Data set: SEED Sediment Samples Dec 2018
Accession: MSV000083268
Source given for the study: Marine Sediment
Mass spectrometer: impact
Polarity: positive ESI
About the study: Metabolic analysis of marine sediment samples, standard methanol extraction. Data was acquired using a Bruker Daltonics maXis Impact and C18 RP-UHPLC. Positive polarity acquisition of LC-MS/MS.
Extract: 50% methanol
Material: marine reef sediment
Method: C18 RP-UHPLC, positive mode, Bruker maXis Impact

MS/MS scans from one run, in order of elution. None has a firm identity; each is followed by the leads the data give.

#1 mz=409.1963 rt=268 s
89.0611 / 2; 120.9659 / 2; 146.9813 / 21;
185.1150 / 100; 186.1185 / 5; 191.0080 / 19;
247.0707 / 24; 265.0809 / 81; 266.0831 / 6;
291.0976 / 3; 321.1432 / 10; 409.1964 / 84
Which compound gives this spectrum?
[M+Na]+ of C16H35O8P; best candidate, uncertain: bis[2-(2-butoxyethoxy)ethyl] hydrogen phosphate, CCCCOCCOCCOP(=O)(O)OCCOCCOCCCC. Class: Organic phosphoric acids and derivatives.
Structure candidates for C16H35O8P [M+Na]+, most likely first: bis[2-(2-butoxyethoxy)ethyl] hydrogen phosphate, CCCCOCCOCCOP(=O)(O)OCCOCCOCCCC, p=69%; other, p=31%
Peaks: 146.9813: C2H5NaO4P+; 185.1150: C8H18NaO3+; 191.0080: C4H9NaO5P+; 247.0707: C8H17NaO5P+; 265.0809: C8H19NaO6P+; 321.1432: C12H27NaO6P+ (loss of C4H8O2); 409.1964: precursor

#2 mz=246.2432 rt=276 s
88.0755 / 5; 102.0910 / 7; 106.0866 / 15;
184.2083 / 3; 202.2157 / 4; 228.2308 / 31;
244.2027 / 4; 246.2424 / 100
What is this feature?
Composition C14H32NO2+; not identified further.

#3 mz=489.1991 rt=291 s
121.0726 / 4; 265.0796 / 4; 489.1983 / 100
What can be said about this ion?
Ion formula probably C26H30N2NaO6+. A better scan would help confirm this.
Peaks: 121.0726: C5H10N2Na+; 265.0796: C10H14N2NaO5+; 489.1983: precursor

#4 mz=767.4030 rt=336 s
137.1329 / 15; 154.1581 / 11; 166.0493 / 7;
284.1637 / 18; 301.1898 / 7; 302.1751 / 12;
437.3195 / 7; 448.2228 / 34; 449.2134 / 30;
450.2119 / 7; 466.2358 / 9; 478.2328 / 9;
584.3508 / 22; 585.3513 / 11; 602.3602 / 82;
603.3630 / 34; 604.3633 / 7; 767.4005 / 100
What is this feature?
Likely formula C44H54N4O8 ([M+H]+, ion C44H55N4O8+).
Peaks: 137.1329: C10H17+; 154.1581: C10H20N+; 166.0493: C8H8NO3+; 284.1637: C18H22NO2+; 301.1898: C18H25N2O2+; 302.1751: C18H24NO3+; 437.3195: C33H41+; 448.2228: C26H30N3O4+; 449.2134: C22H31N3O7+•; 450.2119: C23H32NO8+; 478.2328: C27H32N3O5+; 584.3508: C41H46NO2+; 767.4005: precursor

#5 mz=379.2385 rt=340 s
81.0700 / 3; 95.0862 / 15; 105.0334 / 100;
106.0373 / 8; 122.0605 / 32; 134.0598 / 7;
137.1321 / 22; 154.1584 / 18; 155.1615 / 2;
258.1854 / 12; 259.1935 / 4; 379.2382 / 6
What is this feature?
[M+H]+ of C24H30N2O2; best candidate, uncertain: N-[(5-benzamido-1,3,3-trimethylcyclohexyl)methyl]benzamide, CC1(C)CC(NC(=O)c2ccccc2)CC(C)(CNC(=O)c2ccccc2)C1. Class: Benzene and substituted derivatives.
Structure candidates for C24H30N2O2 [M+H]+, most likely first: N-[(5-benzamido-1,3,3-trimethylcyclohexyl)methyl]benzamide, CC1(C)CC(NC(=O)c2ccccc2)CC(C)(CNC(=O)c2ccccc2)C1, p=65%; N-[4-(2-benzamidopropan-2-yl)-1-methylcyclohexyl]benzamide, CC1(NC(=O)c2ccccc2)CCC(C(C)(C)NC(=O)c2ccccc2)CC1, p=4%; other, p=31%
Peaks: 95.0862: C7H11+; 105.0334: C7H5O+; 122.0605: C7H8NO+; 134.0598: C8H8NO+; 137.1321: C10H17+; 154.1584: C10H20N+; 258.1854: C17H24NO+; 379.2382: precursor

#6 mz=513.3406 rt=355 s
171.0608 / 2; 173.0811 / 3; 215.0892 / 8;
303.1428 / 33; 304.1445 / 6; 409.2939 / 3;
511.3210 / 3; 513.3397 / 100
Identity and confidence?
Likely formula C26H50O8 ([M+Na]+, ion C26H50NaO8+).
Peaks: 173.0811: C8H13O4+; 215.0892: C8H16NaO5+; 303.1428: C14H23O7+; 409.2939: C24H41O5+; 513.3397: precursor

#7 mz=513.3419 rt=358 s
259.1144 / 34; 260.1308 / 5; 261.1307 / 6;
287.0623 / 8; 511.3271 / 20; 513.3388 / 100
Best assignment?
Ion formula probably C26H50NaO8+. A better scan would help confirm this.
Peaks: 259.1144: C10H20NaO6+; 261.1307: C10H22NaO6+; 513.3388: precursor

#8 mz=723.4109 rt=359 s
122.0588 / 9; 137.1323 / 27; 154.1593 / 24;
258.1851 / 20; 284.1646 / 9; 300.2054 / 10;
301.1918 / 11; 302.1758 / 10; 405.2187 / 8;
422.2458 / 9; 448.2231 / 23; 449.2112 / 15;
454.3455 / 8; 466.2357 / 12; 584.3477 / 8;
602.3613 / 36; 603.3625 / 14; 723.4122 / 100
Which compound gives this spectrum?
Likely formula C43H54N4O6 ([M+H]+, ion C43H55N4O6+).
Peaks: 122.0588: C5H6N4+•; 137.1323: C10H17+; 154.1593: C10H20N+; 258.1851: C17H24NO+; 284.1646: C18H22NO2+; 301.1918: C18H25N2O2+; 302.1758: C18H24NO3+; 405.2187: C28H27N3+•; 448.2231: C26H30N3O4+; 449.2112: C31H29O3+; 454.3455: C33H44N+; 584.3477: C36H46N3O4+; 602.3613: C41H48NO3+; 723.4122: precursor

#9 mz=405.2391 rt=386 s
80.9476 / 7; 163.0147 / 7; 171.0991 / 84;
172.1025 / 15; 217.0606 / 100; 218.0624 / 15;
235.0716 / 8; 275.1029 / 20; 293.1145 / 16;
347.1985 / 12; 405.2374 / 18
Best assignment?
Likely formula C18H39O6P ([M+Na]+, ion C18H39NaO6P+).
Peaks: 171.0991: C7H16NaO3+; 217.0606: C7H15NaO4P+; 405.2374: precursor

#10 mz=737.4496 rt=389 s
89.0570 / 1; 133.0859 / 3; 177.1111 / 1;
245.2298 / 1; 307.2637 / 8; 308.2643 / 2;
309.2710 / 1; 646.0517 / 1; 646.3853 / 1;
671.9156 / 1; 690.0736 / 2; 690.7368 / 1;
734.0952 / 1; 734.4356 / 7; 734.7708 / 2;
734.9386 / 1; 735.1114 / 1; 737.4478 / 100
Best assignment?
Precursor loses C3H9NO2 to 646.3853. Low-mass fragments fit 133.0859 C6H13O3+.

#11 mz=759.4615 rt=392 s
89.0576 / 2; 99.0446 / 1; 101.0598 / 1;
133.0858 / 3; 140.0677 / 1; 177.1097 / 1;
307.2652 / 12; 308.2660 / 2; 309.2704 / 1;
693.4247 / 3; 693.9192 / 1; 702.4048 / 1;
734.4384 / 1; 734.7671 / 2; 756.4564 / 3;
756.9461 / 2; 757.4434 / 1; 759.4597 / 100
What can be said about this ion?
Low-mass fragments fit 133.0858 C6H13O3+, 101.0598 C5H9O2+.

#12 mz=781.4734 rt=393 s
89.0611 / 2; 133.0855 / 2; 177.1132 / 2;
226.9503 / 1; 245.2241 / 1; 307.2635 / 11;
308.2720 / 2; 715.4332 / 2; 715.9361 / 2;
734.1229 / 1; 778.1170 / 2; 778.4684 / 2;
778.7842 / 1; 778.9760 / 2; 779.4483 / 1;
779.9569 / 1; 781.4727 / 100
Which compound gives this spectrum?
Ion formula probably C42H69O13+. A better scan would help confirm this.

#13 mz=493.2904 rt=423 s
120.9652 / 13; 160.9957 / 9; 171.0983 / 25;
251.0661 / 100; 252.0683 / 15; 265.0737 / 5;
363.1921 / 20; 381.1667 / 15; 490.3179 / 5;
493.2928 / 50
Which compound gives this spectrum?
Likely formula C22H47O8P ([M+Na]+, ion C22H47NaO8P+).
Peaks: 171.0983: C7H16NaO3+; 251.0661: C7H17NaO6P+; 493.2928: precursor

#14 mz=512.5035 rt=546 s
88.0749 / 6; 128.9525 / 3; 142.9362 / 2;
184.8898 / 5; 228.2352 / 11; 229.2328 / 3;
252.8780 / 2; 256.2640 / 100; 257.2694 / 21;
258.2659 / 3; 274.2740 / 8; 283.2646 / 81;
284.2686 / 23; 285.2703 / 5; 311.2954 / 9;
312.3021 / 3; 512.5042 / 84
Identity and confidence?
Composition C32H66NO3+; not identified further. A better scan would help confirm this.

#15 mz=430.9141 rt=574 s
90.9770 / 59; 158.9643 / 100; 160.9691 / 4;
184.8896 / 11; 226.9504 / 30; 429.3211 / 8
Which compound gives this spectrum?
Likely salt cluster ion: C6H6O12Na7+.
